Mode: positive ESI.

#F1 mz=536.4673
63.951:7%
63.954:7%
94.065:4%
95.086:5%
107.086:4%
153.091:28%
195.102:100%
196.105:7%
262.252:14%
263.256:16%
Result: No annotation. Elutes at 539 s.

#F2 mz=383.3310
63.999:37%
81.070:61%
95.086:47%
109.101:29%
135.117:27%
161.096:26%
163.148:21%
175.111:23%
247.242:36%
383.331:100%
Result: By mass alone: 163.148 C12H19+, 109.101 C8H13+, 95.086 C7H11+, 81.070 C6H9+. Elutes at 555 s.

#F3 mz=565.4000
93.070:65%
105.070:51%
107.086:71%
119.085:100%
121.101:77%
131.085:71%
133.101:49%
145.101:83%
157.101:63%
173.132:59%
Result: By mass alone: 173.132 C13H17+, 157.101 C12H13+, 131.085 C10H11+, 119.085 C9H11+, 107.086 C8H11+, 105.070 C8H9+, 93.070 C7H9+. Elutes at 542 s.

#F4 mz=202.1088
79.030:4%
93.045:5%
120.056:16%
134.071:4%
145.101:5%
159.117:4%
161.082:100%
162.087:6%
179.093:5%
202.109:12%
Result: By mass alone: 161.082 C8H9N4+, 120.056 C6H6N3+. Elutes at 537 s.

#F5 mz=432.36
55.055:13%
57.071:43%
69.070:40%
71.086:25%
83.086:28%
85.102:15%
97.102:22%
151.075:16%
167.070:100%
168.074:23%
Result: By mass alone: 97.102 C7H13+, 85.102 C6H13+, 83.086 C6H11+, 71.086 C5H11+, 69.070 C5H9+. Elutes at 535 s.

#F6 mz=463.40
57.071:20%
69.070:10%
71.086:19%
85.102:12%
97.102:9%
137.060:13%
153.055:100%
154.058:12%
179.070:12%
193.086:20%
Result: By mass alone: 153.055 C8H9O3+, 97.102 C7H13+, 85.102 C6H13+, 71.086 C5H11+, 69.070 C5H9+. Elutes at 548 s.

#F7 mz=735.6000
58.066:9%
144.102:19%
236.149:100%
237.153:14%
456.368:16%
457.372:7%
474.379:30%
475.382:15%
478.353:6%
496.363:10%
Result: By mass alone: 144.102 C7H14NO2+, 58.066 C3H8N+. Elutes at 534 s.

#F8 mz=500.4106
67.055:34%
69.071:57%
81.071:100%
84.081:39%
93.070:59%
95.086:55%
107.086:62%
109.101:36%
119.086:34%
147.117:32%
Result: By mass alone: 119.086 C9H11+, 109.101 C8H13+, 107.086 C8H11+, 95.086 C7H11+, 93.070 C7H9+, 84.081 C5H10N+, 81.071 C6H9+, 67.055 C5H7+. Commonly read as 84.081 (lysine or pipecolate immonium), though other structures fit. Elutes at 537 s.

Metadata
Sample origin: Euphorbiaceae
Instrument: Q-Exactive Plus
Study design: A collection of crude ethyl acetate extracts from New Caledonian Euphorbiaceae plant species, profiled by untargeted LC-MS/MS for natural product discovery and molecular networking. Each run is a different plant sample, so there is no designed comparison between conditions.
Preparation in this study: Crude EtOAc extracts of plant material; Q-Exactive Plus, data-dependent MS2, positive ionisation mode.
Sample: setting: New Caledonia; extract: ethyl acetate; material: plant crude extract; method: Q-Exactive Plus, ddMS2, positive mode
Title: New Caledonian Euphorbiaceae part1
MassIVE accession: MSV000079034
